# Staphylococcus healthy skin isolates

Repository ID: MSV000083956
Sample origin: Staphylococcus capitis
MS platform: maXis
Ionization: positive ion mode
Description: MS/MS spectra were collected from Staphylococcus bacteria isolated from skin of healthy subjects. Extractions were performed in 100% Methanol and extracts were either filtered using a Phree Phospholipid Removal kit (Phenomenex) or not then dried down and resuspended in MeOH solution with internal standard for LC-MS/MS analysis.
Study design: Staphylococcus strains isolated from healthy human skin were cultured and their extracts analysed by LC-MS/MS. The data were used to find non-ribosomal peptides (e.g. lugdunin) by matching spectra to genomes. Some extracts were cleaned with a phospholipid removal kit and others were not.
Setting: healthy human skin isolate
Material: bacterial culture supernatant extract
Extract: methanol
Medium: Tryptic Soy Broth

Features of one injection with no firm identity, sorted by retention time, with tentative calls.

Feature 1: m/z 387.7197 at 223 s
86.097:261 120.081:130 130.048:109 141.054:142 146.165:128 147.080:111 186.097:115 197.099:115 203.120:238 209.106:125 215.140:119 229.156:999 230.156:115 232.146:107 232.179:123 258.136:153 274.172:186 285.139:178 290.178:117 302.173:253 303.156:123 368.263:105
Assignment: Low-mass fragments fit 146.165 C7H20N3+, 86.097 C5H12N+. Commonly read as 86.097 (leucine or isoleucine immonium), though other structures fit. No formula scored well. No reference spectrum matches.

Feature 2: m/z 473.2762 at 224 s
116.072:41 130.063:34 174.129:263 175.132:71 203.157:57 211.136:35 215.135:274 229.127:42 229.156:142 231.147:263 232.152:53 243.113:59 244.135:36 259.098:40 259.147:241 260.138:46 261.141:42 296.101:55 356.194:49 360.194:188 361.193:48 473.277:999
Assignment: Tentative composition C25H37N4O5+. Confidence 0.78.
Peak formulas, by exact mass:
- 116.072 C5H10NO2+
- 174.129 C12H16N+
- 229.127 C9H17N4O3+
- 243.113 C14H15N2O2+
- 244.135 C15H18NO2+
- 260.138 C14H18N3O2+
- 356.194 C20H26N3O3+
- 361.193 C23H25N2O2+
- 473.277 precursor

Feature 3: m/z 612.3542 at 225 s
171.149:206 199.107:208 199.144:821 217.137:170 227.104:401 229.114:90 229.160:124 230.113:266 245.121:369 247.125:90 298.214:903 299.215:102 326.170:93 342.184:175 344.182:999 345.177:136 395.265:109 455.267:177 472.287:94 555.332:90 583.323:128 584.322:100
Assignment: Neutral losses: C2H4 to 584.322. No formula scored well. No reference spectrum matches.

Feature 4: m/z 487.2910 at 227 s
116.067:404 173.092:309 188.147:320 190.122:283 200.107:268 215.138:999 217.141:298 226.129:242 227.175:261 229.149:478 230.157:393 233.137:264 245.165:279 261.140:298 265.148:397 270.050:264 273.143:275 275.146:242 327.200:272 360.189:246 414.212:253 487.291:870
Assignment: C26H39N4O5+; most likely C26H38N4O5 as [M+H]+. No structure assigned. A better scan would help confirm this. Confidence 0.72.
Peak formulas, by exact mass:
- 173.092 C7H13N2O3+
- 190.122 C12H16NO+
- 200.107 C13H14NO+
- 215.138 C10H19N2O3+
- 227.175 C12H23N2O2+
- 245.165 C15H21N2O+
- 261.140 C18H17N2+
- 265.148 C9H21N4O5+
- 273.143 C12H21N2O5+
- 327.200 C15H27N4O4+
- 360.189 C19H26N3O4+
- 487.291 precursor

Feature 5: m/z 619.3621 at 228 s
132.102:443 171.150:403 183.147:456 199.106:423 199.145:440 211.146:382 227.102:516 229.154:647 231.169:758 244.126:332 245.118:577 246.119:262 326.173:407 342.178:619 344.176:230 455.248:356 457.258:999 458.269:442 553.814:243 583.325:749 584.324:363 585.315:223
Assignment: Neutral losses: H2O + NH3 to 584.324. No formula scored well. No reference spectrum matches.

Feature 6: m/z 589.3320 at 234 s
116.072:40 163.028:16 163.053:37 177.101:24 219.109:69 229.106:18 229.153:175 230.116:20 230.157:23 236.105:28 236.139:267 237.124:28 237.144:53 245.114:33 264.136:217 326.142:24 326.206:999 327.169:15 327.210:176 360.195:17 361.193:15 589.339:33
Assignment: C29H45N6O7+; most likely C29H44N6O7 as [M+H]+. No structure assigned. Confidence 0.85.
Peak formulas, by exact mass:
- 219.109 C7H15N4O4+
- 229.153 C11H21N2O3+
- 236.139 C12H18N3O2+
- 589.339 precursor

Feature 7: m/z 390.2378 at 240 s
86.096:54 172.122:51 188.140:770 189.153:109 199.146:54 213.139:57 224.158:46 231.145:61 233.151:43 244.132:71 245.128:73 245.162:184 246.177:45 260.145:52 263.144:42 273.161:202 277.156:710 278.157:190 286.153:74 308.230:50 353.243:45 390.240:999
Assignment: Tentative composition C21H32N3O4+. A better scan would help confirm this. Confidence 0.76.
Peak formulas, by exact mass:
- 86.096 C5H12N+
- 213.139 C14H17N2+
- 224.158 C8H22N3O4+
- 244.132 C15H18NO2+
- 245.128 C14H17N2O2+
- 260.145 C19H18N+
- 263.144 C19H19O+
- 273.161 C16H21N2O2+
- 286.153 C16H20N3O2+
- 308.230 C17H30N3O2+
- 390.240 precursor

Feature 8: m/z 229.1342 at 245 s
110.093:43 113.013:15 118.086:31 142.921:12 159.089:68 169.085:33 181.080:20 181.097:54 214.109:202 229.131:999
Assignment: Ion formula C14H17N2O+; adduct and structure open. A better scan would help confirm this.

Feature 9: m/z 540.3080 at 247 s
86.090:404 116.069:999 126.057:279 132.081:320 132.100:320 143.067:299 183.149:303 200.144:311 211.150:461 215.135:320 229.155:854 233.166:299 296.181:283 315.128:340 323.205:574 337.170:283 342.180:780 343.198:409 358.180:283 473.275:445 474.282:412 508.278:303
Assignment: Neutral losses: CH4O to 508.278. Low-mass fragments fit 116.069 C5H10NO2+. No formula scored well. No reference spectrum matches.

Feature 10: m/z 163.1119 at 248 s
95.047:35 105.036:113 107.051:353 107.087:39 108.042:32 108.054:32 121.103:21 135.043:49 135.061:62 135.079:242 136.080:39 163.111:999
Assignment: Ion formula C11H15O+; adduct and structure open. A better scan would help confirm this.

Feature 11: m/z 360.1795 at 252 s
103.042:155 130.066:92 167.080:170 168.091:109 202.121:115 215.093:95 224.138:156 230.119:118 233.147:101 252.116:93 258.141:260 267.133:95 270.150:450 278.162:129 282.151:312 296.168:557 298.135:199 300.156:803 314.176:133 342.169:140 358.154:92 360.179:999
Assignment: Tentative composition C20H26NO5+. Confidence 0.60.
Peak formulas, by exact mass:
- 130.066 C9H8N+
- 202.121 C13H16NO+
- 215.093 C10H15O5+
- 230.119 C14H16NO2+
- 270.150 C17H20NO2+
- 282.151 C18H20NO2+
- 300.156 C18H22NO3+
- 314.176 C19H24NO3+
- 342.169 C20H24NO4+
- 360.179 precursor

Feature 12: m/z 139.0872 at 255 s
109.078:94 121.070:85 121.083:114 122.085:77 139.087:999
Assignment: Ion formula C7H11N2O+; adduct and structure open. A better scan would help confirm this.

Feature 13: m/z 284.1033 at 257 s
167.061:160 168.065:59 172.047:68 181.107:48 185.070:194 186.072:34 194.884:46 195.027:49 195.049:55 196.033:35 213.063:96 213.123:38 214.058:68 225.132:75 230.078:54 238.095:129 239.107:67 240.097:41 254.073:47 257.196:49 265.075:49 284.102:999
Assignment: Tentative composition C15H14N3O3+.

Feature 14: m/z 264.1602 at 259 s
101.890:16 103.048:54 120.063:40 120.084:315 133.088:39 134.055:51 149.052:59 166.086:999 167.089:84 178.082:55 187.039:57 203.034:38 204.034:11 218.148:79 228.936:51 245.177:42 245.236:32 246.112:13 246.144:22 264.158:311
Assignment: C15H22NO3+; most likely C15H21NO3 as [M+H]+. No structure assigned. A better scan would help confirm this. Confidence 0.89.
Candidates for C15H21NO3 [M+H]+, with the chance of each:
- Phe-C6:0, CCCCCC(=O)NC(Cc1ccccc1)C(=O)O, p=0.42
- 2-(4-methylpentanoylamino)-3-phenylpropanoic acid, CC(C)CCC(=O)NC(Cc1ccccc1)C(=O)O, p=0.19
- not listed, p=0.39
Peak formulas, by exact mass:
- 166.086 C9H12NO2+
- 264.158 precursor

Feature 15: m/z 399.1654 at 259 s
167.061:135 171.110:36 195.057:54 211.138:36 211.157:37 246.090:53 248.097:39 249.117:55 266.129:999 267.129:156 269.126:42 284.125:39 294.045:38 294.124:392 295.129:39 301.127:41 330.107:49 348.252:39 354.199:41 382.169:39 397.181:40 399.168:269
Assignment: C20H23N4O5+; most likely C20H22N4O5 as [M+H]+. No structure assigned. Confidence 0.89.
Candidates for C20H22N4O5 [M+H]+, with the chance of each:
- CC(C)C(NC(=O)c1cc2c(cn1)[nH]c1ccccc12)C(=O)NC(CO)C(=O)O (in silico), p=0.22
- not listed, p=0.78
Peak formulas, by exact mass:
- 167.061 C11H7N2+
- 195.057 C12H7N2O+
- 249.117 C8H17N4O5+
- 266.129 C16H16N3O+
- 294.124 C17H16N3O2+
- 301.127 C15H17N4O3+
- 330.107 C16H16N3O5+
- 399.168 precursor

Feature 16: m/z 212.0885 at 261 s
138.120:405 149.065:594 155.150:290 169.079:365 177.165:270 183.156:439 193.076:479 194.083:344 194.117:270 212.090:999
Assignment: Tentative composition C13H11N2O+. The selected precursor is its M+1 isotope peak.

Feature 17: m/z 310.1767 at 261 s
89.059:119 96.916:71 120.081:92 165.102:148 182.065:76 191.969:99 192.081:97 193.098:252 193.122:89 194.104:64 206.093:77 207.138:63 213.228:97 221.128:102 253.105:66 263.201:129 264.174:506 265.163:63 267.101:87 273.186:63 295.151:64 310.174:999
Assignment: Neutral losses: CH2O2 to 264.174. Low-mass fragments fit 89.059 C4H9O2+. Commonly read as 89.059 (polyethylene glycol unit), though other structures fit. Ranked ion formulas (unconfirmed): C13H29NO5P+ (score 0.16, explains 64%). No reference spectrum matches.

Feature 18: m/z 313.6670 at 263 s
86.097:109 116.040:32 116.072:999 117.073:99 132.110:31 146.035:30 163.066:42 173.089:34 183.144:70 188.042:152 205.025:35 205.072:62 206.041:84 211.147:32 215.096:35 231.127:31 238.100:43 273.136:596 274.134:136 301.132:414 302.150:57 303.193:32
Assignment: Low-mass fragments fit 86.097 C5H12N+. No formula scored well. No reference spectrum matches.

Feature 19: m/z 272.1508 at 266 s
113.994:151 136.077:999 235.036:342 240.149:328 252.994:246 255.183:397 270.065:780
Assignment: Tentative composition C13H22NO5+. A better scan would help confirm this.

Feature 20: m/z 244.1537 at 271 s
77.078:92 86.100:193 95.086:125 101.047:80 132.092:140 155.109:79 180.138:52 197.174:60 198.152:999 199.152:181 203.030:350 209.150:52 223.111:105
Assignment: Tentative composition C12H22NO4+.

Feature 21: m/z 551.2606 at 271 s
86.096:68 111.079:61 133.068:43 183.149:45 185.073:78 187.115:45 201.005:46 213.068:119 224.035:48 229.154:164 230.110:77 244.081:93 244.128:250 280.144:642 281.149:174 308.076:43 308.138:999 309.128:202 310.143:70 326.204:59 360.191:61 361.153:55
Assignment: C28H35N6O6+; most likely C28H34N6O6 as [M+H]+. No structure assigned. A better scan would help confirm this. Confidence 0.88.
Peak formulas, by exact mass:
- 86.096 C5H12N+
- 111.079 C7H11O+
- 183.149 C10H19N2O+
- 229.154 C11H21N2O3+
- 244.128 C10H18N3O4+
- 280.144 C17H18N3O+
- 308.076 C15H10N5O3+

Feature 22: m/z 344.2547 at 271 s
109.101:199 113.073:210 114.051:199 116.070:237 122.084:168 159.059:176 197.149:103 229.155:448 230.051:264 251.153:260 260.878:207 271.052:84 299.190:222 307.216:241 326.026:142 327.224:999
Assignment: Ranked ion formulas (unconfirmed): C17H34N3O4+ (score 0.61, explains 45%). If right, neutral C17H33N3O4, [M+H]+. If C17H34N3O4+: assigned ions: 327.224 C17H31N2O4+, 229.155 C11H21N2O3+, 116.070 C5H10NO2+, 109.101 C8H13+. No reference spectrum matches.
